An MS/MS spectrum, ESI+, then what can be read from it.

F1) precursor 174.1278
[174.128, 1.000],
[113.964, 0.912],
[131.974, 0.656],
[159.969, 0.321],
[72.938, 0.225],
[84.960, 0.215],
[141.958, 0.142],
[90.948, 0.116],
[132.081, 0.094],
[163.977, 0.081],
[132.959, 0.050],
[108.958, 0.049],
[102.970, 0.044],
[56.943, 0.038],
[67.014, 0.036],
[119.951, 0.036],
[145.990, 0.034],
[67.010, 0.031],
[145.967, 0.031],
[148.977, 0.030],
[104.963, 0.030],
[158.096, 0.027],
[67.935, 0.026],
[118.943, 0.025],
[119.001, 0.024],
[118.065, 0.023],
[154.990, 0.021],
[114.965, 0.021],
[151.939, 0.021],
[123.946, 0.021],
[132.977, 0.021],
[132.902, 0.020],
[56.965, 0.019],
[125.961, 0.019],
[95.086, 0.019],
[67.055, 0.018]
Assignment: Ion formula probably C12H16N+. A better scan would help confirm this. Some main peaks are unassigned, so the spectrum may be mixed. Eluted at 16.8 min.

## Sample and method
Sample origin: Pavona decussata
Instrument: ThermoTM Q-ExactiveTM mass spectrometer
Preparation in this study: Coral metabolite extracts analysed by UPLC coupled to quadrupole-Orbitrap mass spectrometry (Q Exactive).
This injection: material: coral
Title: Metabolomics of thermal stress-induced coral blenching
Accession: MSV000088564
